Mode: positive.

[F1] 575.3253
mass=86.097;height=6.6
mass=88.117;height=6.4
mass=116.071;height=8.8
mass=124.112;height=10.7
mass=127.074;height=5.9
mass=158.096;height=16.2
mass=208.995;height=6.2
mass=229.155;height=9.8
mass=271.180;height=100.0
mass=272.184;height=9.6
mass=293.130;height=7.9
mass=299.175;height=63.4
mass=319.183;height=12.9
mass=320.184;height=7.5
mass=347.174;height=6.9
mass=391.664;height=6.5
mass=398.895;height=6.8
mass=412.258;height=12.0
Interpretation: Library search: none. Formula: undetermined. Small ions: 158.096 C11H12N+, 124.112 C8H14N+, 116.071 C5H10NO2+, 86.097 C5H12N+. RT = 330 s

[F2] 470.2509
mass=57.071;height=7.1 [C4H9+]
mass=71.086;height=13.1 [C5H11+]
mass=81.070;height=16.1 [C6H9+]
mass=85.102;height=8.2 [C6H13+]
mass=88.040;height=48.8 [C3H6NO2+]
mass=93.070;height=9.9 [C7H9+]
mass=95.086;height=19.5 [C7H11+]
mass=98.985;height=8.1 [H4O4P+]
mass=106.050;height=24.5 [C3H8NO3+]
mass=109.102;height=15.5 [C8H13+]
mass=121.101;height=7.4 [C9H13+]
mass=155.011;height=18.4 [C3H8O5P+]
mass=159.116;height=7.9
mass=211.206;height=8.6 [C14H27O+]
mass=285.242;height=100.0 [C17H33O3+]
mass=286.247;height=7.3
mass=365.205;height=12.7
Interpretation: Tentatively the lipid LPS 14:0 (C20H40NO9P, [M+H]+). RT = 331 s

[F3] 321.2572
mass=81.070;height=6.5 [C6H9+]
mass=95.086;height=5.3 [C7H11+]
mass=105.070;height=6.3 [C8H9+]
mass=107.086;height=4.7 [C8H11+]
mass=135.117;height=3.5 [C10H15+]
mass=145.101;height=4.1 [C11H13+]
mass=149.132;height=4.2 [C11H17+]
mass=157.101;height=3.5 [C12H13+]
mass=159.117;height=8.3 [C12H15+]
mass=169.102;height=3.2 [C13H13+]
mass=173.132;height=4.3 [C13H17+]
mass=203.180;height=3.4 [C15H23+]
mass=211.147;height=12.9
mass=225.163;height=4.4 [C17H21+ (C7H12 lost)]
mass=251.179;height=5.1 [C19H23+ (C5H10 lost)]
mass=265.194;height=8.3
mass=279.210;height=4.9
mass=321.258;height=100.0 [precursor]
Interpretation: C24H33+; most likely C24H36O2 as [M+H-2H2O]+. No structure assigned. RT = 339 s.
Ranked candidates for C24H36O2 [M+H-2H2O]+: CC12CCC(O)CC1=CC(O)C1C2CCC2(C)C(C3=CCCC3)CCC12 0.19 | CC#CC(C)(O)C1CCC2C3CC=C4CC(O)CCC4(C)C3CCC21C 0.06 | C=CCC1(O)CC2C3CC=C4CC(O)CCC4(C)C3CCC2(C)C1=CC 0.04 | none of these 0.71

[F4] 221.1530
mass=79.055;height=9.5 [C6H7+]
mass=81.070;height=16.9 [C6H9+]
mass=93.071;height=16.6 [C7H9+]
mass=95.086;height=15.8 [C7H11+]
mass=105.070;height=16.9 [C8H9+]
mass=107.086;height=40.2 [C8H11+]
mass=119.086;height=29.2 [C9H11+]
mass=133.101;height=16.2 [C10H13+ (C4H8O2 lost)]
mass=147.081;height=7.9 [C10H11O+ (C4H10O lost)]
mass=147.117;height=9.7 [C11H15+ (C3H6O2 lost)]
mass=159.117;height=11.6 [C12H15+ (C2H6O2 lost)]
mass=161.132;height=100.0 [C12H17+ (C2H4O2 lost)]
mass=175.148;height=18.5 [C13H19+ (CH2O2 lost)]
mass=177.104;height=41.7
mass=185.132;height=16.6 [C14H17+ (2 H2O lost)]
mass=186.108;height=13.5
mass=203.143;height=36.0 [C14H19O+ (H2O lost)]
mass=221.153;height=86.0 [precursor]
Interpretation: C14H21O2+; most likely C14H20O2 as [M+H]+. No structure assigned. RT = 340 s

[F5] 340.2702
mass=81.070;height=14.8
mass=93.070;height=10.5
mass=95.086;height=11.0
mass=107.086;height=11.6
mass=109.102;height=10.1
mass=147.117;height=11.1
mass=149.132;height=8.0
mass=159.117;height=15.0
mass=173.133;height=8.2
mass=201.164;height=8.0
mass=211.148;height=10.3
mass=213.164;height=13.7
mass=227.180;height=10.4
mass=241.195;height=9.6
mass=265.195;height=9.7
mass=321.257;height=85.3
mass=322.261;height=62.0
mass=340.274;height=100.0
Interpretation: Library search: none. Formula: undetermined. Mass differences fit H2O to 322.261. Small ions: 109.102 C8H13+, 107.086 C8H11+, 95.086 C7H11+, 93.070 C7H9+, 81.070 C6H9+. RT = 341 s

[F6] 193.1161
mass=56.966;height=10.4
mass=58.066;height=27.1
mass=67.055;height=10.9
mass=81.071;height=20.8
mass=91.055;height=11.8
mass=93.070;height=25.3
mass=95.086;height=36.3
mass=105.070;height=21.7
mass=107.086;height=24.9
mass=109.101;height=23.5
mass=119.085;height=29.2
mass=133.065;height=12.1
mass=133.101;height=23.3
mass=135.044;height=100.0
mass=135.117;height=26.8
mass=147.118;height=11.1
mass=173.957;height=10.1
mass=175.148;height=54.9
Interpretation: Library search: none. Formula: undetermined. RT = 375 s

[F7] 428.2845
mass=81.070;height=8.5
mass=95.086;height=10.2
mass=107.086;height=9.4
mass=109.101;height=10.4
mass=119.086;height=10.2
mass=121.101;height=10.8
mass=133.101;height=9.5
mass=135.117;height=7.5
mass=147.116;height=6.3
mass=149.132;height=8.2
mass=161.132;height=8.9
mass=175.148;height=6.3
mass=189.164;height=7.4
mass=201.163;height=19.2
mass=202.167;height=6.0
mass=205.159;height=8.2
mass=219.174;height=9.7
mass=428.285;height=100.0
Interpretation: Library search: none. Candidate ion formulas, none certain: C19H42NO9+ 0.53. Under C19H42NO9+: fragment formulas: 219.174 C15H23O+, 205.159 C14H21O+, 201.163 C15H21+, 189.164 C14H21+, 175.148 C13H19+, 161.132 C12H17+, 149.132 C11H17+, 135.117 C10H15+, 133.101 C10H13+, 121.101 C9H13+, 119.086 C9H11+, 109.101 C8H13+, 107.086 C8H11+, 95.086 C7H11+, 81.070 C6H9+. RT = 384 s

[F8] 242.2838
mass=57.068;height=9.3
mass=57.071;height=49.1 [C4H9+]
mass=60.013;height=7.5
mass=71.086;height=31.0 [C5H11+]
mass=85.102;height=22.3 [C6H13+]
mass=111.935;height=6.6
mass=150.017;height=7.4
mass=242.285;height=100.0 [precursor]
Interpretation: The ion is C16H36N+. A better scan would help confirm this. RT = 388 s

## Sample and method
Organism: Rattus norvegicus
Acquired on: Q Exactive
Strain: Sprague Dawley
Material: feces
Latitude and longitude as deposited: 42.06 N, 87.67 W
Method: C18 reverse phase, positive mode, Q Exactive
Treatment: prebiotic diet (GOS and polydextrose)
Extract: methanol-water methanol-water (1:1)
Time: time point 1
Dataset: ONR Primary - Stool and Plasma
